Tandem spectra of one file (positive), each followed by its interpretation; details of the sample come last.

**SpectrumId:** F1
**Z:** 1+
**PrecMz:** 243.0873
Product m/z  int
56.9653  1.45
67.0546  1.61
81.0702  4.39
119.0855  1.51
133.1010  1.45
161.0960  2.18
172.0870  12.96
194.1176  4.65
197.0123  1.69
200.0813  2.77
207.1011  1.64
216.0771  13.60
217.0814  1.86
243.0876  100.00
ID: Likely lumichrome, Cc1cc2nc3[nH]c(=O)[nH]c(=O)c3nc2cc1C (C12H10N4O2, [M+H]+). Estimated probability 0.76. RT 2.7 min.
Possible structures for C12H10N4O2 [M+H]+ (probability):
  lumichrome, Cc1cc2nc3[nH]c(=O)[nH]c(=O)c3nc2cc1C, p=0.76
  8,9-dimethyl-1H-pyrimido[5,4-c]cinnoline-2,4-dione, Cc1cc2nnc3c(=O)[nH]c(=O)[nH]c3c2cc1C, p=0.05
  not listed, p=0.19
Peaks:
  m/z 67.0546 C5H7+
  m/z 119.0855 C9H11+
  m/z 172.0870 C10H10N3+ (loss of C2HNO2)
  m/z 200.0813 C11H10N3O+ (loss of HNCO)
  m/z 216.0771 C11H10N3O2+ (loss of HCN)
  m/z 243.0876 C12H11N4O2+ (precursor)

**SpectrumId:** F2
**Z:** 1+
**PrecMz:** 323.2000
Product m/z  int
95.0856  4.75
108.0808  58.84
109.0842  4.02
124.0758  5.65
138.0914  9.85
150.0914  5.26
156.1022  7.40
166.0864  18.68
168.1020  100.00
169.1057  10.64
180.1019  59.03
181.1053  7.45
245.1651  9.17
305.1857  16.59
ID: Fragments with one fitting formula: 108.0808 C7H10N+. No confident formula. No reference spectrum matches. RT 2.8 min.

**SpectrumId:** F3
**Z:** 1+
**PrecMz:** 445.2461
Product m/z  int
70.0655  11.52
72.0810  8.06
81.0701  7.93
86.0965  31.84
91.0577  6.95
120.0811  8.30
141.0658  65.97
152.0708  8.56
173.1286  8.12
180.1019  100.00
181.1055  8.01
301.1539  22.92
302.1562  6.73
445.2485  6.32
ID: Fragments with one fitting formula: 152.0708 C8H10NO2+, 141.0658 C6H9N2O2+, 120.0811 C8H10N+, 86.0965 C5H12N+, 81.0701 C6H9+, 72.0810 C4H10N+, 70.0655 C4H8N+. No confident formula. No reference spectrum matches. RT 2.8 min.

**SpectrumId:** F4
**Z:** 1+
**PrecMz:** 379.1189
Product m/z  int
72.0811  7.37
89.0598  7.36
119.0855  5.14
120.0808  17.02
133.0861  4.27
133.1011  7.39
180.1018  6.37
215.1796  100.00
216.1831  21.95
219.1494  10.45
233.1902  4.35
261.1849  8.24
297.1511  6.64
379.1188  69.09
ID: Fragments with one fitting formula: 133.1011 C10H13+, 120.0808 C8H10N+, 119.0855 C9H11+, 89.0598 C4H9O2+, 72.0811 C4H10N+. No confident formula. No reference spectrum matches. RT 2.7 min.

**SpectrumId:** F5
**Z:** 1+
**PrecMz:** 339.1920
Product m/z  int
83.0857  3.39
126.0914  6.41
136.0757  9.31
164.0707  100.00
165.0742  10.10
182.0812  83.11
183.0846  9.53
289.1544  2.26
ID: Best ion formula, uncertain: C20H28NaO3+. Another ion of the same compound would help confirm this. Some main peaks are unassigned, so the spectrum may be mixed. RT 2.8 min.

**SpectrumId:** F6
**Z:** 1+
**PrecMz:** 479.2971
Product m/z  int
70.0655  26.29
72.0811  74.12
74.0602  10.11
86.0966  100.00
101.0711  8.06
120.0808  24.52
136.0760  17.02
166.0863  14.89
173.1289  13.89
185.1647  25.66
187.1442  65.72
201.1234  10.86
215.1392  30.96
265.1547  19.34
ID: Best ion formula, uncertain: C23H39N6O5+. This spectrum alone may not be enough to confirm it. Estimated probability 0.61. RT 2.7 min.
Peaks:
  m/z 70.0655 C4H8N+
  m/z 72.0811 C4H10N+
  m/z 74.0602 C3H8NO+
  m/z 86.0966 C5H12N+
  m/z 101.0711 C4H9N2O+
  m/z 120.0808 C8H10N+
  m/z 136.0760 C8H10NO+
  m/z 166.0863 C9H12NO2+
  m/z 173.1289 C8H17N2O2+
  m/z 185.1647 C10H21N2O+
  m/z 187.1442 C9H19N2O2+
  m/z 201.1234 C9H17N2O3+
  m/z 215.1392 C10H19N2O3+
  m/z 265.1547 C14H21N2O3+

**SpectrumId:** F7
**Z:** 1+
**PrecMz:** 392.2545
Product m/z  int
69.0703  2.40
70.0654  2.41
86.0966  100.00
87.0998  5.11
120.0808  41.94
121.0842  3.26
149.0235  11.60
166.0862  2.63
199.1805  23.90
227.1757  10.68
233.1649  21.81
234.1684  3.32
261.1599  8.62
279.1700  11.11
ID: Tentatively Leu-Ile-Phe, CCC(C)C(NC(=O)C(N)CC(C)C)C(=O)NC(Cc1ccccc1)C(=O)O or a related isomer (C21H33N3O4, [M+H]+). Estimated probability 0.52. RT 2.8 min.
Possible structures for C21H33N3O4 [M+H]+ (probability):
  Leu-Leu-Phe, CC(C)CC(N)C(=O)NC(CC(C)C)C(=O)NC(Cc1ccccc1)C(=O)O, p=0.14
  Ile-Leu-Phe, CCC(C)C(N)C(=O)NC(CC(C)C)C(=O)NC(Cc1ccccc1)C(=O)O, p=0.05
  Ile-Ile-Phe, CCC(C)C(N)C(=O)NC(C(=O)NC(Cc1ccccc1)C(=O)O)C(C)CC, p=0.04
  Leu-Ile-Phe, CCC(C)C(NC(=O)C(N)CC(C)C)C(=O)NC(Cc1ccccc1)C(=O)O, p=0.03
  not listed, p=0.74
Peaks:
  m/z 86.0966 C5H12N+
  m/z 120.0808 C8H10N+
  m/z 149.0235 C8H5O3+
  m/z 199.1805 C11H23N2O+
  m/z 227.1757 C12H23N2O2+
  m/z 233.1649 C14H21N2O+
  m/z 261.1599 C15H21N2O2+
  m/z 279.1700 C15H23N2O3+

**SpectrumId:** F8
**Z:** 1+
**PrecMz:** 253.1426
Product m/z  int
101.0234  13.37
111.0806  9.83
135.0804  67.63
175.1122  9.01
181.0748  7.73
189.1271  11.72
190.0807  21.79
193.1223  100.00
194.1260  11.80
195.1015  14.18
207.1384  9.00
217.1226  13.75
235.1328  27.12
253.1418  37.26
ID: Likely formula C14H20O4 ([M+H]+, ion C14H21O4+). Estimated probability 0.89. RT 2.7 min.
Peaks:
  m/z 101.0234 C4H5O3+
  m/z 111.0806 C7H11O+
  m/z 135.0804 C9H11O+
  m/z 175.1122 C12H15O+ (loss of C2H6O3)
  m/z 189.1271 C13H17O+ (loss of CH2O2 + H2O)
  m/z 193.1223 C12H17O2+ (loss of C2H4O2)
  m/z 195.1015 C11H15O3+ (loss of C3H6O)
  m/z 207.1384 C13H19O2+ (loss of CH2O2)
  m/z 217.1226 C14H17O2+ (loss of 2 H2O)
  m/z 235.1328 C14H19O3+ (loss of H2O)
  m/z 253.1418 C14H21O4+ (precursor)

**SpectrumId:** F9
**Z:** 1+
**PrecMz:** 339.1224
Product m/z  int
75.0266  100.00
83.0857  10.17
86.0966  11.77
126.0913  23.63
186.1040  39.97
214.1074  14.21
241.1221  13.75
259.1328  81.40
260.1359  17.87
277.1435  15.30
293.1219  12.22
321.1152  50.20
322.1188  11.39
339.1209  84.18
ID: Fragments with one fitting formula: 86.0966 C5H12N+, 83.0857 C6H11+. No confident formula. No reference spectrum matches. RT 2.7 min.

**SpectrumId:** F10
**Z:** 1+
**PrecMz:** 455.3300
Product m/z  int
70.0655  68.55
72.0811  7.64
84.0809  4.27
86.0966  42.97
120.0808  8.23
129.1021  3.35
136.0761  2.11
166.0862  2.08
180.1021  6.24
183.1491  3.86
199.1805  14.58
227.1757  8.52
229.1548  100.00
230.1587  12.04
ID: Fragments with one fitting formula: 120.0808 C8H10N+, 86.0966 C5H12N+, 72.0811 C4H10N+, 70.0655 C4H8N+. Candidate ion formulas, none certain: C25H47N2O3S+ (98% of fragment height). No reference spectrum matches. RT 2.8 min.

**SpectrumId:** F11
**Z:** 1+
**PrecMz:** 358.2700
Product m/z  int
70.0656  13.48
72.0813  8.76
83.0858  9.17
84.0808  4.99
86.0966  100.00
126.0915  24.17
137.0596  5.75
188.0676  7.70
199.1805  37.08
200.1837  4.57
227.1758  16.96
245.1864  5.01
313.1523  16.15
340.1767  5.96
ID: Likely formula C18H35N3O4 ([M+H]+, ion C18H36N3O4+). Estimated probability 0.93. RT 2.8 min.
Possible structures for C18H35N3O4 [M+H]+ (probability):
  Leu-leu-leu, CC(C)CC(N)C(=O)NC(CC(C)C)C(=O)NC(CC(C)C)C(=O)O, p=0.15
  Ile-Ile-Ile, CCC(C)C(N)C(=O)NC(C(=O)NC(C(=O)O)C(C)CC)C(C)CC, p=0.04
  not listed, p=0.81
Peaks:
  m/z 70.0656 C4H8N+
  m/z 72.0813 C4H10N+
  m/z 83.0858 C6H11+
  m/z 84.0808 C5H10N+
  m/z 86.0966 C5H12N+
  m/z 126.0915 C7H12NO+
  m/z 137.0596 C8H9O2+
  m/z 188.0676 C6H10N3O4+
  m/z 199.1805 C11H23N2O+
  m/z 227.1758 C12H23N2O2+
  m/z 245.1864 C12H25N2O3+

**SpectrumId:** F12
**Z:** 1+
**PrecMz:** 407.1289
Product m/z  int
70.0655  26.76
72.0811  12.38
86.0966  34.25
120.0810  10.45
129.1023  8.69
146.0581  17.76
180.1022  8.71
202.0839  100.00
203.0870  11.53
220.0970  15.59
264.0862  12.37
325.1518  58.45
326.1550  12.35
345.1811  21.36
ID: Fragments with one fitting formula: 120.0810 C8H10N+, 86.0966 C5H12N+, 72.0811 C4H10N+, 70.0655 C4H8N+. No confident formula. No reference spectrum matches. RT 2.7 min.

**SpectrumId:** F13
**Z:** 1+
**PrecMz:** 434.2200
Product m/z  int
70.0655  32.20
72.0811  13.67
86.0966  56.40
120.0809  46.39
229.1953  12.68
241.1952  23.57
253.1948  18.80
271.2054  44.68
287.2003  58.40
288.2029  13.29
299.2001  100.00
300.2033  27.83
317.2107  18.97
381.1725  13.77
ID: Fragments with one fitting formula: 120.0809 C8H10N+, 86.0966 C5H12N+, 72.0811 C4H10N+, 70.0655 C4H8N+. No confident formula. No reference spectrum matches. RT 2.8 min.

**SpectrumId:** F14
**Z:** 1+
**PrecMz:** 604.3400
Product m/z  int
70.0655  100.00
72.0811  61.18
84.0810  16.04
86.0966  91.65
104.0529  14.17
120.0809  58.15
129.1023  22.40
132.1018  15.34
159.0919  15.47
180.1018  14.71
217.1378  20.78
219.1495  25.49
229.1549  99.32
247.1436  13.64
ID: Fragments with one fitting formula: 159.0919 C10H11N2+, 120.0809 C8H10N+, 86.0966 C5H12N+, 84.0810 C5H10N+, 72.0811 C4H10N+, 70.0655 C4H8N+. No confident formula. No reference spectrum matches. RT 2.7 min.

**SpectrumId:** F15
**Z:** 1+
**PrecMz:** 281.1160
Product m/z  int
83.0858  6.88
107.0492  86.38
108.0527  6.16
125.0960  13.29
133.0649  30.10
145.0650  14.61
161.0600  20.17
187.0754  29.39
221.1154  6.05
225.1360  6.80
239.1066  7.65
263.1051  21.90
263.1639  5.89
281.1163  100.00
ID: Ion formula C18H17O3+; adduct and structure open. Estimated probability 1.00. RT 2.7 min.
Possible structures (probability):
  Enterolactone, O=C1OCC(Cc2cccc(O)c2)C1Cc1cccc(O)c1 as [M+H-H2O]+, p=0.24
  O=CC(=Cc1ccc(O)cc1)CC=Cc1ccc(O)cc1 as [M+H]+, p=0.09
  not listed, p=0.67
Peaks:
  m/z 83.0858 C6H11+
  m/z 107.0492 C7H7O+
  m/z 133.0649 C9H9O+
  m/z 145.0650 C10H9O+
  m/z 161.0600 C10H9O2+
  m/z 187.0754 C12H11O2+ (loss of C6H6O)
  m/z 239.1066 C16H15O2+ (loss of C2H2O)
  m/z 281.1163 C18H17O3+ (precursor)

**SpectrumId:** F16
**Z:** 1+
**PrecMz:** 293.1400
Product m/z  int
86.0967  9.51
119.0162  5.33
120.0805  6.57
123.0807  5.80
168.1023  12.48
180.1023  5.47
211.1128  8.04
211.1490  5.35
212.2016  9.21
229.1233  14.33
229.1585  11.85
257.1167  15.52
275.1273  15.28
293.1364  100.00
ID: Neutral losses: CH2O2 + H2O to 229.1233. Fragments with one fitting formula: 123.0807 C8H11O+, 120.0805 C8H10N+, 86.0967 C5H12N+. No confident formula. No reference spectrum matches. RT 2.7 min.

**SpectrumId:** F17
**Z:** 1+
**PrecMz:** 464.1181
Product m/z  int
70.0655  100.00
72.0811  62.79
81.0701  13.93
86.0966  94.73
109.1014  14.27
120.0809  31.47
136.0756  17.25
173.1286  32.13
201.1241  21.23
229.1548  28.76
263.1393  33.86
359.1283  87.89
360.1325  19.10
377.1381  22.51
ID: Fragments with one fitting formula: 120.0809 C8H10N+, 109.1014 C8H13+, 86.0966 C5H12N+, 81.0701 C6H9+, 72.0811 C4H10N+, 70.0655 C4H8N+. No confident formula. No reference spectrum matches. RT 2.7 min.

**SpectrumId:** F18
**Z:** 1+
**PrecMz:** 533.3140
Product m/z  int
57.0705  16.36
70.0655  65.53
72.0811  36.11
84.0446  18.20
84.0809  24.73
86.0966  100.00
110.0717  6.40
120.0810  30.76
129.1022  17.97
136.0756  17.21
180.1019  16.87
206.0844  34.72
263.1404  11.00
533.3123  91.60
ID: Fragments with one fitting formula: 120.0810 C8H10N+, 86.0966 C5H12N+, 84.0809 C5H10N+, 84.0446 C4H6NO+, 72.0811 C4H10N+, 70.0655 C4H8N+, 57.0705 C4H9+. No confident formula. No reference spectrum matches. RT 2.7 min.

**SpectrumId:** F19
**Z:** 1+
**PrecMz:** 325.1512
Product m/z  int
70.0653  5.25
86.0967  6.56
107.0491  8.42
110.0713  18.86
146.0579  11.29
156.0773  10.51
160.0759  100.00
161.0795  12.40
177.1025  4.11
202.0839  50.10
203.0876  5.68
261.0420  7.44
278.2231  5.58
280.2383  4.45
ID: Fragments with one fitting formula: 110.0713 C5H8N3+, 86.0967 C5H12N+, 70.0653 C4H8N+. Candidate ion formulas, none certain: C14H21N4O5+ (81% of fragment height). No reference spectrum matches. RT 2.7 min.

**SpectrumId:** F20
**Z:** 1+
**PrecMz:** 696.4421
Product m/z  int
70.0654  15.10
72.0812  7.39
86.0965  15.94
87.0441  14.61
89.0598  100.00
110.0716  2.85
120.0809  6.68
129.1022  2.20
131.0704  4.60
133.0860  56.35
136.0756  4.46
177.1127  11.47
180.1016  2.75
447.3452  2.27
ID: Tentatively HO-PEG15-OH, OCCOCCOCCOCCOCCOCCOCCOCCOCCOCCOCCOCCOCCOCCOCCO (C30H62O16, [M+NH4]+). Estimated probability 0.69. RT 2.7 min.
Possible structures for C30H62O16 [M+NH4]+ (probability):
  HO-PEG15-OH, OCCOCCOCCOCCOCCOCCOCCOCCOCCOCCOCCOCCOCCOCCOCCO, p=0.69
  not listed, p=0.31
Peaks:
  m/z 87.0441 C4H7O2+
  m/z 89.0598 C4H9O2+
  m/z 131.0704 C6H11O3+
  m/z 133.0860 C6H13O3+
  m/z 177.1127 C8H17O4+

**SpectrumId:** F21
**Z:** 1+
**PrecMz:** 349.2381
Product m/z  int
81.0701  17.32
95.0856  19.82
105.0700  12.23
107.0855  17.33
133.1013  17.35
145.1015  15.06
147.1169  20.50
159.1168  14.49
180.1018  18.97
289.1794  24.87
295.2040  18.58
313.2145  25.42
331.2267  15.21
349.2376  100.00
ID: Neutral losses: H2O to 331.2267. Fragments with one fitting formula: 159.1168 C12H15+, 147.1169 C11H15+, 145.1015 C11H13+, 133.1013 C10H13+, 107.0855 C8H11+, 105.0700 C8H9+, 95.0856 C7H11+, 81.0701 C6H9+. No confident formula. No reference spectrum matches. RT 2.8 min.

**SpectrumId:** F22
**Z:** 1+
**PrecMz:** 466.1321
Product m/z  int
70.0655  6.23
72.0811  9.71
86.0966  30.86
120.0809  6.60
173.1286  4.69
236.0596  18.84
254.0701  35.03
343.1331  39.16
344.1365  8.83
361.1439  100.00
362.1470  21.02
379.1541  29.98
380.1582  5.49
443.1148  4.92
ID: Fragments with one fitting formula: 120.0809 C8H10N+, 86.0966 C5H12N+, 72.0811 C4H10N+, 70.0655 C4H8N+. Candidate ion formulas, none certain: C17H28N3O8S2+ (94% of fragment height). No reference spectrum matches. RT 2.8 min.

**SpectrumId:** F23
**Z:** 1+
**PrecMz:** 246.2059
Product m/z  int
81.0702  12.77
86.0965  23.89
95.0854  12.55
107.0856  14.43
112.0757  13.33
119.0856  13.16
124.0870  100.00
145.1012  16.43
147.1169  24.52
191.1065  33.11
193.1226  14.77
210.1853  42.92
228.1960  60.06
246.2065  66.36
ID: Likely formula C13H27NO3 ([M+H]+, ion C13H28NO3+). Estimated probability 0.88. RT 2.7 min.
Peaks:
  m/z 81.0702 C6H9+
  m/z 86.0965 C5H12N+
  m/z 95.0854 C7H11+
  m/z 107.0856 C8H11+
  m/z 112.0757 C6H10NO+
  m/z 119.0856 C9H11+
  m/z 147.1169 C11H15+ (loss of C2H13NO3)
  m/z 210.1853 C13H24NO+ (loss of 2 H2O)
  m/z 228.1960 C13H26NO2+ (loss of H2O)
  m/z 246.2065 C13H28NO3+ (precursor)

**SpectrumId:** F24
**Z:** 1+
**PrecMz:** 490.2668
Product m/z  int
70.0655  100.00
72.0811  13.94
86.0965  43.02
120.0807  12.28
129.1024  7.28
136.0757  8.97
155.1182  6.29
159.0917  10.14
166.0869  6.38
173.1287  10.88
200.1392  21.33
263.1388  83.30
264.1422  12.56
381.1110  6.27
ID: Likely formula C24H35N5O6 ([M+H]+, ion C24H36N5O6+). A better scan would help confirm this. Estimated probability 0.88. RT 2.7 min.
Possible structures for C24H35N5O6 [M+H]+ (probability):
  CCC(C)C(NC(=O)C(N)CC(N)=O)C(=O)N1CCCC1C(=O)NC(Cc1ccccc1)C(=O)O (in silico), p=0.14
  not listed, p=0.86
Peaks:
  m/z 70.0655 C4H8N+
  m/z 72.0811 C4H10N+
  m/z 86.0965 C5H12N+
  m/z 120.0807 C8H10N+
  m/z 129.1024 C6H13N2O+
  m/z 136.0757 C8H10NO+
  m/z 155.1182 C8H15N2O+
  m/z 159.0917 C10H11N2+
  m/z 166.0869 C9H12NO2+
  m/z 173.1287 C8H17N2O2+
  m/z 200.1392 C9H18N3O2+
  m/z 263.1388 C14H19N2O3+

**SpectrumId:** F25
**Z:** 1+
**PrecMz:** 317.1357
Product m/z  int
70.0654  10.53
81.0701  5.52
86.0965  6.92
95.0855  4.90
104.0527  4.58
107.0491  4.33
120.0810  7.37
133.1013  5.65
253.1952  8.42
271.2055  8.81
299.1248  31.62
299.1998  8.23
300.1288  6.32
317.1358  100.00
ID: Neutral losses: H2O to 299.1248. Candidate ion formulas, none certain: C13H21N2O7+ (70% of fragment height); C14H25N2O2S2+ (74% of fragment height). Top candidate: [M+H]+ of C13H20N2O7. Assuming C13H21N2O7+: fragments: 299.1248 C13H19N2O6+, 133.1013 C10H13+, 120.0810 C8H10N+, 107.0491 C7H7O+, 95.0855 C7H11+, 86.0965 C5H12N+, 81.0701 C6H9+, 70.0654 C4H8N+. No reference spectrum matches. RT 2.8 min.

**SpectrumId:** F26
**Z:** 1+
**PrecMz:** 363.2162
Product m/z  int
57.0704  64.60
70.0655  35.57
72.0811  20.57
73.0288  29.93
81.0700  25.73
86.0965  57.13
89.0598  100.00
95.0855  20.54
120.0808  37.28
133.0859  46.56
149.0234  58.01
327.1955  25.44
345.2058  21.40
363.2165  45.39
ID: Neutral losses: H2O to 345.2058, 2 H2O to 327.1955. Fragments with one fitting formula: 120.0808 C8H10N+, 95.0855 C7H11+, 89.0598 C4H9O2+, 86.0965 C5H12N+, 81.0700 C6H9+, 73.0288 C3H5O2+, 72.0811 C4H10N+, 70.0655 C4H8N+, 57.0704 C4H9+. No confident formula. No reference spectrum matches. RT 2.7 min.

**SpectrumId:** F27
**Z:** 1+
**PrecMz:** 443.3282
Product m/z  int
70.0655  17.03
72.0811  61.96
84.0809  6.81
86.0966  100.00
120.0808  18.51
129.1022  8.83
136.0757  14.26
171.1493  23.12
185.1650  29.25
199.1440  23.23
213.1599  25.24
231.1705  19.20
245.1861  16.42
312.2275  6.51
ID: Fragments with one fitting formula: 120.0808 C8H10N+, 86.0966 C5H12N+, 84.0809 C5H10N+, 72.0811 C4H10N+, 70.0655 C4H8N+. Candidate ion formulas, none certain: C27H43N2O3+ (94% of fragment height). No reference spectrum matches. RT 2.7 min.

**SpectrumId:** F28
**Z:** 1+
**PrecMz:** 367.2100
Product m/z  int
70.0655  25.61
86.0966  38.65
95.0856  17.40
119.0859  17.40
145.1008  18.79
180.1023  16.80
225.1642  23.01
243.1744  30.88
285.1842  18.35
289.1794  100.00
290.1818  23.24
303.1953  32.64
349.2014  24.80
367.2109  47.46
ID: Neutral losses: CH2O2 + H2O to 303.1953. Fragments with one fitting formula: 145.1008 C11H13+, 119.0859 C9H11+, 95.0856 C7H11+, 86.0966 C5H12N+, 70.0655 C4H8N+. No confident formula. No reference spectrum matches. RT 2.7 min.

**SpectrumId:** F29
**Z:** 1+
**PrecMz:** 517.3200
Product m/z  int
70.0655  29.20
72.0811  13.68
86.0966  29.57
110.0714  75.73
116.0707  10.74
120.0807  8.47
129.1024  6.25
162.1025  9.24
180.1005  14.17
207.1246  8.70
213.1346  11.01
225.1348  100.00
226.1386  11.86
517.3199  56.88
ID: Fragments with one fitting formula: 162.1025 C9H12N3+, 129.1024 C6H13N2O+, 120.0807 C8H10N+, 116.0707 C5H10NO2+, 86.0966 C5H12N+, 72.0811 C4H10N+, 70.0655 C4H8N+. No confident formula. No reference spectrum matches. RT 2.7 min.

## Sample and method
Sample origin: Rattus norvegicus
Acquired on: Q Exactive
Sample metadata: material: feces
Title: ONR RatStudy
Accession: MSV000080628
